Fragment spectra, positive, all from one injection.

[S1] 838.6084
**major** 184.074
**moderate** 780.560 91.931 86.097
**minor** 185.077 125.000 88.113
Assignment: By mass alone: 88.113 C5H14N+, 86.097 C5H12N+. Elutes at 11.3 min.

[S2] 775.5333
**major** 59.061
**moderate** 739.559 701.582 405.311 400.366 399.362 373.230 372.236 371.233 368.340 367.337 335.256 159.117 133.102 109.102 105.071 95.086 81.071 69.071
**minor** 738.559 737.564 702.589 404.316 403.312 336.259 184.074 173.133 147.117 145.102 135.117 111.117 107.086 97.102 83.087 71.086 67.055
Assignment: Losses from the precursor: HCl to 739.559. By mass alone: 111.117 C8H15+, 109.102 C8H13+, 107.086 C8H11+, 105.071 C8H9+, 97.102 C7H13+, 95.086 C7H11+, 83.087 C6H11+, 81.071 C6H9+, 71.086 C5H11+, 69.071 C5H9+, 67.055 C5H7+, 59.061 C2H7N2+. Elutes at 15.9 min.

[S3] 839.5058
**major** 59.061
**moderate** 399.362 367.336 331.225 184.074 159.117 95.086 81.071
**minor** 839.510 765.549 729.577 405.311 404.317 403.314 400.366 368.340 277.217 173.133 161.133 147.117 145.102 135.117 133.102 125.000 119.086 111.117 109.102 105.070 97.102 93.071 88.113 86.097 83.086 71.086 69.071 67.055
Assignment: By mass alone: 109.102 C8H13+, 97.102 C7H13+, 95.086 C7H11+, 88.113 C5H14N+, 86.097 C5H12N+, 83.086 C6H11+, 81.071 C6H9+, 69.071 C5H9+, 59.061 C2H7N2+. Elutes at 15.9 min.

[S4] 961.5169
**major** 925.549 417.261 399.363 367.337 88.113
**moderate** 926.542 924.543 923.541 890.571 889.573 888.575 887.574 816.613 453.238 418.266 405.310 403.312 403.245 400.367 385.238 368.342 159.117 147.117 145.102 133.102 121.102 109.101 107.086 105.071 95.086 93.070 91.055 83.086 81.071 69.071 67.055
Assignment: Losses from the precursor: HCl to 925.549. By mass alone: 121.102 C9H13+, 105.071 C8H9+, 95.086 C7H11+, 93.070 C7H9+, 91.055 C7H7+, 88.113 C5H14N+, 83.086 C6H11+, 81.071 C6H9+, 69.071 C5H9+, 67.055 C5H7+. Commonly read as 91.055 (benzyl or tropylium), though other structures fit. Elutes at 15.0 min.

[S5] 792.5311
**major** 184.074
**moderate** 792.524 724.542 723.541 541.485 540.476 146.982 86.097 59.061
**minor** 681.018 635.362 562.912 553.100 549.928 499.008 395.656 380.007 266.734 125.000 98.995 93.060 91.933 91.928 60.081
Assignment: By mass alone: 86.097 C5H12N+, 59.061 C2H7N2+. Elutes at 10.5 min.

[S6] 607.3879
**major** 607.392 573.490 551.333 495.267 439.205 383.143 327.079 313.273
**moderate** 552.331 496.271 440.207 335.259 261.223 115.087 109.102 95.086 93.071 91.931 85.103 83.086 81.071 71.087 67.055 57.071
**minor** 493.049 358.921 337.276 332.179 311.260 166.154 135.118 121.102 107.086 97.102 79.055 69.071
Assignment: By mass alone: 135.118 C10H15+, 121.102 C9H13+, 115.087 C5H11N2O+, 109.102 C8H13+, 107.086 C8H11+, 97.102 C7H13+, 95.086 C7H11+, 93.071 C7H9+, 85.103 C6H13+, 83.086 C6H11+, 81.071 C6H9+, 71.087 C5H11+, 69.071 C5H9+, 67.055 C5H7+, 57.071 C4H9+. Elutes at 13.2 min.

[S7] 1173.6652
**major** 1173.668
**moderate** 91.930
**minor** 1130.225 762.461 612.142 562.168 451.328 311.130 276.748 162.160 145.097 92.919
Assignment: By mass alone: 162.160 C7H20N3O+, 145.097 C6H13N2O2+. Elutes at 8.8 min.

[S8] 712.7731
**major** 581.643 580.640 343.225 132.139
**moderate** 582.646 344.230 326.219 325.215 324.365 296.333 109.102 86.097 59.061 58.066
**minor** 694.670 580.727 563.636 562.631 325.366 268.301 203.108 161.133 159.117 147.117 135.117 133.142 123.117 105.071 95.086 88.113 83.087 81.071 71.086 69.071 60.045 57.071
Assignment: By mass alone: 132.139 C7H18NO+, 109.102 C8H13+, 95.086 C7H11+, 86.097 C5H12N+, 81.071 C6H9+, 69.071 C5H9+, 59.061 C2H7N2+, 58.066 C3H8N+. Elutes at 15.2 min.

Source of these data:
Organism: Homo sapiens
Mass spectrometer: Q-Exactive
Preparation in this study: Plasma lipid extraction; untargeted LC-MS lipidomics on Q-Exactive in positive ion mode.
Method: positive mode LC-MS, Q-Exactive
Clinical group: normal control
Material: plasma
Study: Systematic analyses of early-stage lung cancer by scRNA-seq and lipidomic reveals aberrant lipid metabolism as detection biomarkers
